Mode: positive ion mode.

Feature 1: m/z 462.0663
m/z:430.0400 | ab:448 | label:C19H17BrN3O4+ (loss of CH4O) / m/z:385.0185 | ab:1000 | label:C18H14BrN2O3+ (loss of C2H7NO2) / m/z:358.0071 | ab:88 | label:C17H13BrNO3+ / m/z:291.0890 | ab:66 / m/z:264.9973 | ab:164 | label:C11H10BrN2O+ /
m/z:258.9868 | ab:82 | label:C12H8BrN2+ / m/z:222.9868 | ab:114 | label:C9H8BrN2+ / m/z:221.9915 | ab:221 | label:C10H9BrN+ / m/z:221.0560 | ab:81 | label:C10H9N2O4+ / m/z:208.0607 | ab:92 | label:C10H10NO4+ /
m/z:207.9760 | ab:590 | label:C9H7BrN+ / m/z:178.0502 | ab:90 | label:C9H8NO3+ / m/z:169.0498 | ab:241 | label:C8H9O4+ / m/z:143.0734 | ab:130 | label:C10H9N+•
Result: C20H21BrN3O5+; most likely C20H20BrN3O5 as [M+H]+. No structure assigned. Estimated probability 0.89.

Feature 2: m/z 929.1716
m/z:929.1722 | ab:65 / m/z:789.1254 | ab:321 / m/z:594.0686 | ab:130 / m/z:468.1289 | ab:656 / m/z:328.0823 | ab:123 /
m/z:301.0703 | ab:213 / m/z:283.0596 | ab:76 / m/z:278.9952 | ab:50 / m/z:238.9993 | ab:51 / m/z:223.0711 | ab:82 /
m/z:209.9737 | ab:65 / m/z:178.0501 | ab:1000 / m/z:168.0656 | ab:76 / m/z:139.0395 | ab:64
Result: Small ions: 168.0656 C8H10NO3+, 139.0395 C7H7O3+.

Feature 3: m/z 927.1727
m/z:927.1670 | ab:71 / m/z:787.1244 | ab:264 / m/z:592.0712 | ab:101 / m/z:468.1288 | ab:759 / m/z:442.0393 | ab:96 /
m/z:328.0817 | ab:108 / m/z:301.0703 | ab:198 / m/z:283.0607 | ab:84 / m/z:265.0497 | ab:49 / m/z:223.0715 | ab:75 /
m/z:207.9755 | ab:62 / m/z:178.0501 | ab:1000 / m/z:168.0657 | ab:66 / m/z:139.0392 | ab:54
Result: Small ions: 168.0657 C8H10NO3+, 139.0392 C7H7O3+.

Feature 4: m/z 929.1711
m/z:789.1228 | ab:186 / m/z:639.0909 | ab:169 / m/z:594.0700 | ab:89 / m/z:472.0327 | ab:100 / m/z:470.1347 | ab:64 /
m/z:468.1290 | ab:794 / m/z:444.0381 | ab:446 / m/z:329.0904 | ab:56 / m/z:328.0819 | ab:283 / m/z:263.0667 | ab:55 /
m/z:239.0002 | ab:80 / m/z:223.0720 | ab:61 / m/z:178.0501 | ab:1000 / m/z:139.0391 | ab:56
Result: Small ions: 139.0391 C7H7O3+.

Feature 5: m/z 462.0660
m/z:430.0396 | ab:396 | label:C19H17BrN3O4+ (loss of CH4O) / m/z:385.0182 | ab:1000 | label:C18H14BrN2O3+ (loss of C2H7NO2) / m/z:358.0072 | ab:74 | label:C17H13BrNO3+ / m/z:291.0891 | ab:61 / m/z:264.9970 | ab:165 | label:C11H10BrN2O+ /
m/z:258.9864 | ab:79 | label:C12H8BrN2+ / m/z:222.9865 | ab:123 | label:C9H8BrN2+ / m/z:221.9913 | ab:212 | label:C10H9BrN+ / m/z:221.0556 | ab:57 | label:C10H9N2O4+ / m/z:208.0605 | ab:76 | label:C10H10NO4+ /
m/z:207.9758 | ab:609 | label:C9H7BrN+ / m/z:178.0499 | ab:100 | label:C9H8NO3+ / m/z:169.0497 | ab:218 | label:C8H9O4+ / m/z:143.0731 | ab:116 | label:C10H9N+•
Result: C20H21BrN3O5+; most likely C20H20BrN3O5 as [M+H]+. No structure assigned. Estimated probability 0.89.

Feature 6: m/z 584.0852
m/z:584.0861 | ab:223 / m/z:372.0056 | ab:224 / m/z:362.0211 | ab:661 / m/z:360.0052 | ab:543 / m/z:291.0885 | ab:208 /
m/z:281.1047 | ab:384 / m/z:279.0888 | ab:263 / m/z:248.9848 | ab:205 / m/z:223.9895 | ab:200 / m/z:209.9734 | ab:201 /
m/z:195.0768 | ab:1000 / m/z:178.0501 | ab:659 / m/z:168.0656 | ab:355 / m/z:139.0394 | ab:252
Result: Small ions: 168.0656 C8H10NO3+, 139.0394 C7H7O3+. Ranked ion formulas (unconfirmed): C19H26N3O14S2+, score 0.12.

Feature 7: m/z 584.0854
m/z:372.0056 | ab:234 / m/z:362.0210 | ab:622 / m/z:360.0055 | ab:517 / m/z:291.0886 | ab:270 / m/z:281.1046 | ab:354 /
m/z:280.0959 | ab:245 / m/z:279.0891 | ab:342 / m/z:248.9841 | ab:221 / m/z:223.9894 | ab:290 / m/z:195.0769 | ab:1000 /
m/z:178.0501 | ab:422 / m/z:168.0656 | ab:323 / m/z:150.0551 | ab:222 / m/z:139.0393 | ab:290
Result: Small ions: 168.0656 C8H10NO3+, 139.0393 C7H7O3+.

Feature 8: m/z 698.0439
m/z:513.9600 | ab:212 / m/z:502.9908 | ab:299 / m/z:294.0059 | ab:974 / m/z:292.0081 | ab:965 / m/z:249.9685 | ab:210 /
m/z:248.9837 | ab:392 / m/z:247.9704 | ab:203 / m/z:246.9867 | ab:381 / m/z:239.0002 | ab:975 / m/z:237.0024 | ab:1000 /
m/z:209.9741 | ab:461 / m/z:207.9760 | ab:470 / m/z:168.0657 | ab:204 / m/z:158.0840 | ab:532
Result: Small ions: 168.0657 C8H10NO3+.

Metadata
MS platform: Q Exactive
Study design: Sponge extracts were analyzed by LC-MS in positive mode to look for halogenated metabolites. Samples were run without metal infusion and with post-column infusion of calcium, vanadium and magnesium or of iron, copper and zinc to detect metal adducts.
Preparation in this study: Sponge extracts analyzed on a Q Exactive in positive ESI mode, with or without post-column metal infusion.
Material: sponge extract
Method: positive mode, no metal infusion
Data set: 06102022 QE pos-mode
